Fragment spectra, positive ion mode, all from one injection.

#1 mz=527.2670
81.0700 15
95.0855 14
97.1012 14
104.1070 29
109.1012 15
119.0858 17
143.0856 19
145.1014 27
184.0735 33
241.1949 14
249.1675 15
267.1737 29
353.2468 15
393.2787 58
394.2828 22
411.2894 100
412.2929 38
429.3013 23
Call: By mass alone: 145.1014 C11H13+, 143.0856 C11H11+, 119.0858 C9H11+, 109.1012 C8H13+, 104.1070 C5H14NO+, 97.1012 C7H13+, 95.0855 C7H11+, 81.0700 C6H9+. Eluted at 257 s.

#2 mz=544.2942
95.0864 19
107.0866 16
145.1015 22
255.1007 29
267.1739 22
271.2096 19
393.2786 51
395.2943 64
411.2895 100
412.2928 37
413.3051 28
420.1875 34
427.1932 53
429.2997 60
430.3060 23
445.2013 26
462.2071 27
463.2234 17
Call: Ion formula C27H46NO8S+; adduct and structure open. A better scan would help confirm this. Eluted at 258 s.

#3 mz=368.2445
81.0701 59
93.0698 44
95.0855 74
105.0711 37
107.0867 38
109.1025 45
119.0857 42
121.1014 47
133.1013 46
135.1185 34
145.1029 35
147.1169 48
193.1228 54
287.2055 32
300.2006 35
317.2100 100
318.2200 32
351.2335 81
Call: C20H34NO5+; most likely C20H30O5 as [M+NH4]+. No structure assigned. Eluted at 258 s.

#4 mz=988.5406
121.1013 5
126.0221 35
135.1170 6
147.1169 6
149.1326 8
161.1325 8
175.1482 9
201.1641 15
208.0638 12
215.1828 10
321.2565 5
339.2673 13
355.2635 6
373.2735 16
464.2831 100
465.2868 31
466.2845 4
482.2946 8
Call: By mass alone: 161.1325 C12H17+, 149.1326 C11H17+, 147.1169 C11H15+, 135.1170 C10H15+. Eluted at 259 s.

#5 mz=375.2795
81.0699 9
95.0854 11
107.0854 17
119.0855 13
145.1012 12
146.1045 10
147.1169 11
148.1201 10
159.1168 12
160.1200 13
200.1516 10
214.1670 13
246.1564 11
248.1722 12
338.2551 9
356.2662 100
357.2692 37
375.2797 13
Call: By mass alone: 159.1168 C12H15+, 147.1169 C11H15+, 145.1012 C11H13+, 119.0855 C9H11+, 107.0854 C8H11+, 95.0854 C7H11+, 81.0699 C6H9+. Eluted at 262 s.

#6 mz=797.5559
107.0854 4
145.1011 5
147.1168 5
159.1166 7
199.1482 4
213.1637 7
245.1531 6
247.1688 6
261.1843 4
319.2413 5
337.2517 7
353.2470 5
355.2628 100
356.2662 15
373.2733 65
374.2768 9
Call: By mass alone: 159.1166 C12H15+, 147.1168 C11H15+. Eluted at 262 s.

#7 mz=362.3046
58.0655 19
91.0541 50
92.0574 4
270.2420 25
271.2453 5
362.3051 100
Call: [M]+ of C23H40NO2; probably C[N+](C)(CCCCCCCCCCCCCC(=O)O)Cc1ccccc1 or a near isomer. (p = 0.77). Eluted at 262 s.
Peaks:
362.3051: C23H40NO2+ precursor
270.2420: C16H32NO2+
91.0541: C7H7+
58.0655: C3H8N+
Ranked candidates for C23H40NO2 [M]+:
C[N+](C)(CCCCCCCCCCCCCC(=O)O)Cc1ccccc1 (77%)
other (23%)

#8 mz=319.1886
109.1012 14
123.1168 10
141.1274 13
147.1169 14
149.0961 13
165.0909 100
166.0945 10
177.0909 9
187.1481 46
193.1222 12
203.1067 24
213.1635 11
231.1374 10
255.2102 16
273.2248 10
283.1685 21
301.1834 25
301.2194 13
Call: C19H27O4+; most likely C19H26O4 as [M+H]+. No structure assigned. A better scan would help confirm this. (p = 0.80). Eluted at 263 s.
Peaks:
283.1685: C19H23O2+
231.1374: C15H19O2+
213.1635: C16H21+
203.1067: C13H15O2+
193.1222: C12H17O2+
187.1481: C14H19+
177.0909: C11H13O2+
165.0909: C10H13O2+
149.0961: C10H13O+
147.1169: C11H15+
141.1274: C9H17O+
123.1168: C9H15+
109.1012: C8H13+

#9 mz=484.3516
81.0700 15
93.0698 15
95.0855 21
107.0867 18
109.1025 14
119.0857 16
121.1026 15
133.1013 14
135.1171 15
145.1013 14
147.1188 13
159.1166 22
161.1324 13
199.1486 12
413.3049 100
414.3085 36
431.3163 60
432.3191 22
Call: By mass alone: 161.1324 C12H17+, 159.1166 C12H15+, 145.1013 C11H13+, 135.1171 C10H15+, 133.1013 C10H13+, 119.0857 C9H11+, 95.0855 C7H11+, 93.0698 C7H9+, 81.0700 C6H9+. Eluted at 266 s.

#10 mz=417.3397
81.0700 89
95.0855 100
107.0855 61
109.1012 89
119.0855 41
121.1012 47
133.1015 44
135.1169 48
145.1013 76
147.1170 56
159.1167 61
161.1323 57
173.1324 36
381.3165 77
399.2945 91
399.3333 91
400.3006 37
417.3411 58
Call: By mass alone: 173.1324 C13H17+, 161.1323 C12H17+, 159.1167 C12H15+, 147.1170 C11H15+, 145.1013 C11H13+, 135.1169 C10H15+, 133.1015 C10H13+, 121.1012 C9H13+, 119.0855 C9H11+, 109.1012 C8H13+, 107.0855 C8H11+, 95.0855 C7H11+, 81.0700 C6H9+. Eluted at 267 s.

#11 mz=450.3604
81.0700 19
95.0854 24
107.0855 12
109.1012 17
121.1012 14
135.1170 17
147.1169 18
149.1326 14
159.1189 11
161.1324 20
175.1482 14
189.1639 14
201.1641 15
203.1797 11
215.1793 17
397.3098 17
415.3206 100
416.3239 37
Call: C27H48NO4+; most likely C27H44O4 as [M+NH4]+. No structure assigned. (p = 0.81). Eluted at 267 s.
Peaks:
415.3206: C27H43O3+
397.3098: C27H41O2+
215.1793: C16H23+
203.1797: C15H23+
201.1641: C15H21+
189.1639: C14H21+
175.1482: C13H19+
161.1324: C12H17+
149.1326: C11H17+
147.1169: C11H15+
135.1170: C10H15+
121.1012: C9H13+
109.1012: C8H13+
107.0855: C8H11+
95.0854: C7H11+
81.0700: C6H9+

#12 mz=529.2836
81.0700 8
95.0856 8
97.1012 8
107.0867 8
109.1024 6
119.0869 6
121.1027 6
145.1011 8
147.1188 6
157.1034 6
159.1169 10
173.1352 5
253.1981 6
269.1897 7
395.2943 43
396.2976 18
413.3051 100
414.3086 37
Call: Ion formula C27H45O8S+; adduct and structure open. This ion alone may not settle the call. Eluted at 268 s.

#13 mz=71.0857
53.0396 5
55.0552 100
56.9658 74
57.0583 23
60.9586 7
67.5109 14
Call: Ion formula C5H11+; adduct and structure open. Eluted at 268 s.

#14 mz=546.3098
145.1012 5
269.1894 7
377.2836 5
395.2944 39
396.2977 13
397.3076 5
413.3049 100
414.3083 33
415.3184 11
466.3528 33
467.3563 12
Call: Tentative composition C27H48NO8S+. A better scan would help confirm this. Eluted at 268 s.

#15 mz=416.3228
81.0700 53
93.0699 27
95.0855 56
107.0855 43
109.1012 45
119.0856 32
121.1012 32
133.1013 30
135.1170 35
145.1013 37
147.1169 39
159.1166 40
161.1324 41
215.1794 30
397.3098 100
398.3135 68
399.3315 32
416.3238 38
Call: C27H43O3+; most likely C27H46O5 as [M+H-2H2O]+. No structure assigned. The selected precursor is its M+1 isotope peak. (p = 0.82). Eluted at 269 s.

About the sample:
Sample origin: Mus musculus
Instrument: Q-Exactive
Preparation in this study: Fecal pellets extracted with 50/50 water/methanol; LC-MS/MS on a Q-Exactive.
Setting: On counter
Genotype: LDLR knockout
Time: collection 9
Latitude and longitude as deposited: 32.84 N, 117.26 W
Material: feces
Treatment: room air control
Medium: high-fat diet
Cage: 8
Dose: 6 weeks
Extract: 50/50 water/methanol
Title: Mouse Fecal Metabolites
